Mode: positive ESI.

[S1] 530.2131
197.0596[100][C13H9O2+] 383.1389[89][C24H19N2O3+ (loss of C2H13NO6)] 429.1443[89][C25H21N2O5+ (loss of CH11NO4)] 188.0705[49][C11H10NO2+] 130.0651[39][C9H8N+] 361.1182[37] 245.0808[28][C14H13O4+] 205.0970[28][C11H13N2O2+] 441.1444[19][C26H21N2O5+ (loss of H11NO4)] 315.1122[17]
Annotation: Tentative composition C26H32N3O9+. Another ion of the same compound would help confirm this. Confidence 0.87. RT = 230 s

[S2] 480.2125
416.1967[100][C25H26N3O3+ (loss of CH2O2 + H2O)] 271.1439[85][C16H19N2O2+] 289.1544[73][C16H21N2O3+ (loss of C10H9NO3)] 480.2126[68][C26H30N3O6+ (precursor)] 434.2071[51][C25H28N3O4+ (loss of CH2O2)] 243.1490[47][C15H19N2O+] 269.1282[35][C16H17N2O2+] 388.2018[34][C24H26N3O2+ (loss of C2H4O4)] 226.1225[23][C15H16NO+] 307.1439[17][C19H19N2O2+ (loss of C7H11NO4)]
Annotation: C26H30N3O6+; most likely C26H29N3O6 as [M+H]+. No structure assigned. Confidence 0.86. RT = 226 s

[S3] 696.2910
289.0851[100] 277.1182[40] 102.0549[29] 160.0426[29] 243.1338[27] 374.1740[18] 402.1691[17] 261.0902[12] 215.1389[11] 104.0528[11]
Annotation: Low-mass fragments fit 102.0549 C4H8NO2+. RT = 254 s

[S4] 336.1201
336.1205[100][C18H19NNaO4+ (precursor)] 189.0521[68][C9H10NaO3+ (loss of C9H9NO)] 142.0627[14][C8H9NNa+ (loss of C10H10O4)] 188.0681[7][C9H11NNaO2+ (loss of C9H8O2)] 120.0807[3][C8H10N+] 115.0754[3][C6H11O2+] 190.0555[3] 123.0804[2]
Annotation: Tentatively 2-[[2-(4-methylphenoxy)acetyl]amino]-3-phenylpropanoic acid, Cc1ccc(OCC(=O)NC(Cc2ccccc2)C(=O)O)cc1 or a related isomer (C18H19NO4, [M+Na]+). Class: Carboxylic acids and derivatives. Confidence 0.58. RT = 293 s

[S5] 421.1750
228.1018[100][C14H14NO2+ (loss of C10H11NO3)] 288.1381[65][C20H18NO+ (loss of C4H7NO4)] 375.1703[52][C23H23N2O3+ (loss of CH2O2)] 421.1749[36][C24H25N2O5+ (precursor)] 334.1435[14][C21H20NO3+ (loss of C3H5NO2)] 403.1654[12][C24H23N2O4+ (loss of H2O)] 210.0910[10][C14H12NO+] 376.1730[9] 256.0970[9][C15H14NO3+ (loss of C9H11NO2)] 289.1422[9]
Annotation: C24H25N2O5+; most likely C24H24N2O5 as [M+H]+. No structure assigned. Confidence 0.85. RT = 249 s

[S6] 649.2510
336.1205[100][C18H19NNaO4+] 189.0521[15][C9H10NaO3+] 337.1238[12] 142.0627[3]
Annotation: C36H38N2NaO8+; most likely C18H19NO4 as [2M+Na]+. No structure assigned. Class: Carboxylic acids and derivatives. Another ion of the same compound would help confirm this. Confidence 0.88. RT = 293 s

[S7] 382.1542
250.1120[100][C11H16N5S+ from *n1cnc2c(NCC=C(C)C)nc(SC)nc21] 382.1543[39][C16H24N5O4S+ (precursor)] 182.0495[13][C6H8N5S+] 194.0494[12][C7H8N5S+ (loss of C9H16O4)] 177.0910[7][C11H13O2+] 251.1160[6]
Annotation: Likely CSc1nc(NCC=C(C)C)c2ncn(C3OC(CO)C(O)C3O)c2n1 (C16H23N5O4S, [M+H]+). Class: Purine nucleosides. Confidence 0.73. RT = 283 s.
Structure candidates for C16H23N5O4S [M+H]+, most likely first: CSc1nc(NCC=C(C)C)c2ncn(C3OC(CO)C(O)C3O)c2n1, p=0.73; other, p=0.27

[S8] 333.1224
305.1284[100][C19H17N2O2+ (loss of CO)] 333.1234[40][C20H17N2O3+ (precursor)] 259.1230[31][C18H15N2+ (loss of C2H2O3)] 287.1178[28][C19H15N2O+ (loss of CH2O2)] 232.1122[18][C17H14N+ (loss of C3H3NO3)] 244.1122[16][C18H14N+ (loss of C2H3NO3)] 260.1070[14][C18H14NO+ (loss of C2H3NO2)] 113.0596[12][C6H9O2+] 306.1326[12] 215.0816[10][C12H11N2O2+ (loss of C8H6O)]
Annotation: Tentative composition C20H17N2O3+. Confidence 0.82. RT = 290 s

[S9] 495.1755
197.0595[100][C13H9O2+] 188.0704[44][C11H10NO2+] 245.0806[34][C14H13O4+] 383.1386[33][C24H19N2O3+ (loss of C2H8O5)] 130.0650[32][C9H8N+] 169.0647[26][C12H9O+] 361.1180[14][C21H17N2O4+ (loss of C5H10O4)] 315.1125[12][C20H15N2O2+ (loss of C6H12O6)] 334.1047[12][C17H18O7+•] 185.0708[9][C11H9N2O+]
Annotation: C26H27N2O8+; most likely C26H26N2O8 as [M+H]+. No structure assigned. Confidence 0.84. RT = 229 s

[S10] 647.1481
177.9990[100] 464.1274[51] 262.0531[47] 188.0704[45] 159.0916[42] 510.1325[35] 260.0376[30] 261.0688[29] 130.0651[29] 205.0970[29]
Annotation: Low-mass fragments fit 159.0916 C10H11N2+, 130.0651 C9H8N+. RT = 223 s

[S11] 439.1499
176.0706[100][C10H10NO2+] 274.0708[91][C14H12NO5+ (loss of C9H11NO2)] 421.1754[73] 228.1018[62][C14H14NO2+] 246.0760[52][C13H12NO4+ (loss of C10H11NO3)] 120.0807[50][C8H10N+] 288.1382[39][C20H18NO+ (loss of C3H5NO6)] 375.1698[39] 166.0863[38][C9H12NO2+] 130.0651[20][C9H8N+]
Annotation: C23H23N2O7+; most likely C23H22N2O7 as [M+H]+. No structure assigned. Confidence 0.72. RT = 252 s

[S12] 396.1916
307.1439[100][C19H19N2O2+ (loss of C3H7NO2)] 187.0865[26][C11H11N2O+] 159.0916[19][C10H11N2+] 335.1389[12][C20H19N2O3+ (loss of C2H7NO)] 308.1472[10] 249.1232[10][C13H17N2O3+ (loss of C9H9NO)] 261.1233[8][C14H17N2O3+ (loss of C8H9NO)] 132.0807[7][C9H10N+] 231.1126[5][C13H15N2O2+ (loss of C9H11NO2)] 130.0651[4][C9H8N+]
Annotation: C22H26N3O4+; most likely C22H25N3O4 as [M+H]+. No structure assigned. Class: Carboxylic acids and derivatives. Confidence 0.86. RT = 263 s

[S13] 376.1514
112.0756[100][C6H10NO+] 220.0604[11][C11H10NO4+ (loss of C7H12N2O2)] 219.0764[10][C11H11N2O3+ (loss of C7H11NO3)] 376.1552[4] 330.1449[3] 113.0790[3]
Annotation: C18H22N3O6+; most likely C18H21N3O6 as [M+H]+. No structure assigned. Confidence 0.86. RT = 273 s

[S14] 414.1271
414.1270[100][C18H21N3NaO7+ (precursor)] 242.0422[98][C11H9NNaO4+ (loss of C7H12N2O3)] 167.0790[19][C6H12N2NaO2+] 170.0212[16][C8H5NNaO2+] 243.0451[6] 226.0834[4] 123.0413[4]
Annotation: C18H21N3NaO7+; most likely C18H21N3O7 as [M+Na]+. No structure assigned. Another ion of the same compound would help confirm this. Confidence 0.80. RT = 271 s

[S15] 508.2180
317.1606[100][C16H21N4O3+ (loss of C10H9NO3)] 508.2184[34][C26H30N5O6+ (precursor)] 283.1075[19][C16H15N2O3+] 257.1281[19][C15H17N2O2+] 239.1177[12][C15H15N2O+] 258.1123[10][C15H16NO3+] 273.1709[10] 318.1638[9] 299.1503[6] 300.1342[5][C16H18N3O3+]
Annotation: Tentative composition C26H30N5O6+. Confidence 0.55. RT = 231 s

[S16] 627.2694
268.1330[100][C17H18NO2+] 120.0807[87][C8H10N+] 166.0862[57][C9H12NO2+] 314.1385[24][C18H20NO4+] 269.1365[10] 296.1279[5][C18H18NO3+] 121.0840[3]
Annotation: C36H39N2O8+; most likely C18H19NO4 as [2M+H]+. No structure assigned. Class: Carboxylic acids and derivatives. Another ion of the same compound would help confirm this. Confidence 0.85. RT = 293 s

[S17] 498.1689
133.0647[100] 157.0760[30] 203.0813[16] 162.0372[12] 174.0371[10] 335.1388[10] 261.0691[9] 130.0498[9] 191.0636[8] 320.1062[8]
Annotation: Low-mass fragments fit 157.0760 C10H9N2+, 130.0498 C5H8NO3+. Ranked ion formulas (unconfirmed): C25H28N3O6S+, score 0.24. RT = 296 s

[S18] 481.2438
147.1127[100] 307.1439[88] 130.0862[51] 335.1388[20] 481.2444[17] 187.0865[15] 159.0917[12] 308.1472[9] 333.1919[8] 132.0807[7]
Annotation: Low-mass fragments fit 159.0917 C10H11N2+, 147.1127 C6H15N2O2+, 132.0807 C9H10N+. Ranked ion formulas (unconfirmed): C26H33N4O5+, score 0.20. RT = 231 s

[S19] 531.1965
188.0705[100][C11H10NO2+] 159.0917[73][C10H11N2+] 349.1393[55][C17H21N2O6+ (loss of C9H10O4)] 205.0971[36][C11H13N2O2+] 231.0763[26][C12H11N2O3+] 331.1287[25][C17H19N2O5+] 467.1813[22][C25H27N2O7+ (loss of CH2O2 + H2O)] 395.1448[21][C18H23N2O8+ (loss of C8H8O2)] 377.1339[19][C18H21N2O7+ (loss of C8H10O3)] 130.0651[19][C9H8N+]
Annotation: Tentative composition C26H31N2O10+. Confidence 0.81. RT = 258 s

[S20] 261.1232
201.1020[100][C12H13N2O+ (loss of C2H4O2)] 202.0860[69][C12H12NO2+ (loss of C2H5NO)] 159.0916[41][C10H11N2+ (loss of C4H6O3)] 187.0864[21][C11H11N2O+ (loss of C3H6O2)] 229.0970[13][C13H13N2O2+ (loss of CH4O)] 219.1127[11][C12H15N2O2+ (loss of C2H2O)] 120.0807[9][C8H10N+ (loss of C6H7NO3)] 160.0756[9][C10H10NO+ (loss of C4H7NO2)] 130.0650[8][C9H8N+ (loss of C5H9NO3)] 170.0599[6][C11H8NO+ (loss of C3H9NO2)]
Annotation: [M+H]+ of C14H16N2O3; best candidate, uncertain: methyl (2S)-2-acetamido-3-(1H-indol-3-yl)propanoate, COC(=O)C(Cc1c[nH]c2ccccc12)NC(C)=O. Class: Carboxylic acids and derivatives. Confidence 0.66. RT = 225 s.
Structure candidates for C14H16N2O3 [M+H]+, most likely first: methyl (2S)-2-acetamido-3-(1H-indol-3-yl)propanoate, COC(=O)C(Cc1c[nH]c2ccccc12)NC(C)=O, p=0.66; N-acetyl-N-[2-(5-hydroxy-1H-indol-3-yl)ethyl]acetamide, CC(=O)N(CCc1c[nH]c2ccc(O)cc12)C(C)=O, p=0.06; other, p=0.28

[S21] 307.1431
159.0916[100][C10H11N2+ (loss of C9H8O2)] 307.1436[30][C19H19N2O2+ (precursor)] 132.0807[18][C9H10N+ (loss of C10H9NO2)] 160.0949[6] 244.1120[4][C18H14N+ (loss of CH5NO2)]
Annotation: Tentative composition C19H19N2O2+. Confidence 0.64. RT = 275 s

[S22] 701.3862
360.1552[100][C18H22N3O5+] 473.2393[100][C24H33N4O6+] 445.2443[88] 558.3283[80][C29H44N5O6+ (loss of C6H9NO3)] 213.0868[41][C9H13N2O4+] 326.1707[30][C15H24N3O5+] 586.3234[27][C30H44N5O7+ (loss of C5H9NO2)] 261.1596[19][C15H21N2O2+] 559.3314[17] 474.2422[15]
Annotation: Tentative composition C35H53N6O9+. Confidence 0.57. RT = 240 s

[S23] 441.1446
367.1439[100][C24H19N2O2+ (loss of C2H2O3)] 183.0804[95][C13H11O+] 130.0651[31][C9H8N+] 338.1174[29][C23H16NO2+ (loss of C3H5NO3)] 185.0708[25][C11H9N2O+] 224.0709[22][C14H10NO2+] 342.1122[21][C22H16NO3+ (loss of C4H5NO2)] 188.0702[19][C11H10NO2+] 243.0764[18][C13H11N2O3+ (loss of C13H10O2)] 401.0790[17]
Annotation: Tentative composition C26H21N2O5+. Confidence 0.80. RT = 230 s

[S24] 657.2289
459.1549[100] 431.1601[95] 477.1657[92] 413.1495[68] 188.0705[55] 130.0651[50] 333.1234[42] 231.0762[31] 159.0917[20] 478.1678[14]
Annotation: Neutral losses: C6H12O6 to 477.1657, C12H20O10 to 333.1234. Low-mass fragments fit 159.0917 C10H11N2+, 130.0651 C9H8N+. RT = 239 s

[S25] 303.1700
188.0705[100][C11H10NO2+ (loss of C6H13NO)] 205.0971[35][C11H13N2O2+ (loss of C6H10O)] 159.0917[34][C10H11N2+ (loss of C7H12O3)] 257.1647[12][C16H21N2O+ (loss of CH2O2)] 146.0600[6][C9H8NO+ (loss of C8H15NO2)] 130.0651[6][C9H8N+ (loss of C8H15NO3)] 189.0738[5] 187.0866[4][C11H11N2O+ (loss of C6H12O2)]
Annotation: C17H23N2O3+; most likely C17H22N2O3 as [M+H]+. No structure assigned. Class: Carboxylic acids and derivatives. Confidence 0.99. RT = 304 s.
Structure candidates for C17H22N2O3 [M+H]+, most likely first: 2-(hexanoylamino)-3-(1H-indol-3-yl)propanoic acid, CCCCCC(=O)NC(Cc1c[nH]c2ccccc12)C(=O)O (in silico), p=0.09; 3-(1H-indol-3-yl)-2-(3-methylpentanoylamino)propanoic acid, CCC(C)CC(=O)NC(Cc1c[nH]c2ccccc12)C(=O)O, p=0.08; CC(C)C(C)C(=O)NC(Cc1c[nH]c2ccccc12)C(=O)O, p=0.07; other, p=0.76

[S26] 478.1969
460.1864[100][C26H26N3O5+ (loss of H2O)] 228.1018[29][C14H14NO2+] 369.1319[25] 442.1758[25][C26H24N3O4+ (loss of 2 H2O)] 414.1808[18][C25H24N3O3+ (loss of CH2O2 + H2O)] 461.1898[18] 416.1960[9][C25H26N3O3+ (loss of CH2O3)] 415.1628[9] 355.1442[6][C23H19N2O2+ (loss of C3H9NO4)] 351.1208[5]
Annotation: Tentative composition C26H28N3O6+. Confidence 0.69. RT = 245 s

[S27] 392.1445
100.0756[100][C5H10NO+] 220.0604[34][C11H10NO4+ (loss of C7H12N2O3)] 257.0378[13] 219.0765[10][C11H11N2O3+ (loss of C7H11NO4)] 392.1452[10][C18H22N3O7+ (precursor)] 128.0705[10][C6H10NO2+] 346.1396[8][C17H20N3O5+ (loss of CH2O2)] 275.0483[7] 113.0597[6][C6H9O2+] 364.1504[5][C17H22N3O6+ (loss of CO)]
Annotation: C18H22N3O7+; most likely C18H21N3O7 as [M+H]+. No structure assigned. Confidence 0.84. RT = 275 s.
Structure candidates for C18H21N3O7 [M+H]+, most likely first: Cc1oc(-c2ccccc2O)nc1C(=O)NC(CCCCN(O)C=O)C(=O)O (in silico), p=0.13; other, p=0.87

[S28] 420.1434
120.0807[100][C8H10N+] 229.0858[77][C14H13O3+ (loss of C10H9NO3)] 292.0966[76][C18H14NO3+ (loss of C6H8O3)] 166.0862[67][C9H12NO2+] 181.0646[29][C13H9O+] 227.0700[28][C14H11O3+ (loss of C10H11NO3)] 211.0752[26][C14H11O2+] 356.1277[26][C23H18NO3+ (loss of CH2O2 + H2O)] 145.0283[25][C9H5O2+] 237.0545[23][C15H9O3+ (loss of C9H13NO3)]
Annotation: C24H22NO6+; most likely C24H21NO6 as [M+H]+. No structure assigned. Confidence 0.86. RT = 227 s

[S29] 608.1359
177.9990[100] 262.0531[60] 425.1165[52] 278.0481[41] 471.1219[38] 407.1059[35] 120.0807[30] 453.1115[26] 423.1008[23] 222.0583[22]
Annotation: Low-mass fragments fit 120.0807 C8H10N+. Ranked ion formulas (unconfirmed): C23H25F3N3O13+, score 0.20. RT = 221 s

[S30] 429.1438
197.0595[100][C13H9O2+] 169.0647[56][C12H9O+] 130.0651[23][C9H8N+] 383.1387[13][C24H19N2O3+ (loss of CH2O2)] 141.0697[12][C11H9+] 246.0912[9][C17H12NO+ (loss of C8H9NO4)] 188.0704[9][C11H10NO2+] 315.1126[8][C20H15N2O2+ (loss of C5H6O3)] 198.0629[7] 185.0708[3]
Annotation: C25H21N2O5+; most likely C25H20N2O5 as [M+H]+. No structure assigned. Confidence 0.86. RT = 230 s

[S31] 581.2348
581.2352[100][C28H33N6O8+ (precursor)] 231.1087[69][C8H15N4O4+] 395.1559[45][C17H23N4O7+ (loss of C11H10N2O)] 563.2252[18][C28H31N6O7+ (loss of H2O)] 112.0869[14][C5H10N3+] 333.1555[11] 175.1188[10][C6H15N4O2+] 349.1506[10][C16H21N4O5+] 377.1461[9][C17H21N4O6+] 519.2341[6][C27H31N6O5+ (loss of CH2O3)]
Annotation: C28H33N6O8+; most likely C28H32N6O8 as [M+H]+. No structure assigned. Confidence 0.84. RT = 219 s

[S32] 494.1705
264.1019[100][C17H14NO2+] 185.0710[19][C11H9N2O+] 159.0917[18][C10H11N2+] 236.1070[17][C16H14NO+] 130.0652[13][C9H8N+] 188.0706[10][C11H10NO2+] 265.1052[8] 132.0808[8][C9H10N+] 307.1077[6][C18H15N2O3+ (loss of C11H9NO2)] 290.0811[6][C18H12NO3+]
Annotation: Tentative composition C29H24N3O5+. Confidence 0.81. RT = 296 s.
Structure candidates for C29H23N3O5 [M+H]+, most likely first: O=[N+]([O-])c1cccc(-c2ccc(CN3CCc4c([nH]c5ccccc45)C3c3ccc4c(c3)OCO4)o2)c1, p=0.10; other, p=0.90

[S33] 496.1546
496.1577[100][C24H27NNaO9+ (precursor)] 334.1048[53][C18H17NNaO4+ (loss of C6H10O5)] 197.0595[33][C13H9O2+] 349.0892[31][C15H18NaO8+ (loss of C9H9NO)] 188.0703[19][C11H10NO2+] 331.0786[17][C15H16NaO7+ (loss of C9H11NO2)] 245.0807[14][C14H13O4+] 130.0650[12][C9H8N+] 169.0647[9][C12H9O+] 383.1388[9]
Annotation: Tentative composition C24H27NNaO9+. Another ion of the same compound would help confirm this. Confidence 0.73. RT = 220 s

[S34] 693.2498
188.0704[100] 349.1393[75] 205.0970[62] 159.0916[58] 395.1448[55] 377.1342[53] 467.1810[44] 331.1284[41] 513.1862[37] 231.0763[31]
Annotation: Neutral losses: C6H12O6 to 513.1862. Low-mass fragments fit 159.0916 C10H11N2+. Ranked ion formulas (unconfirmed): C32H41N2O15+, score 0.25. RT = 243 s

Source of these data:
Species: Streptomyces sp.
Acquired on: Q Exactive
Method: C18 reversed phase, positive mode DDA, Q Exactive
Time: 14 days
Material: culture extract
Extract: methanol
Medium: ISP-2 agar
Study: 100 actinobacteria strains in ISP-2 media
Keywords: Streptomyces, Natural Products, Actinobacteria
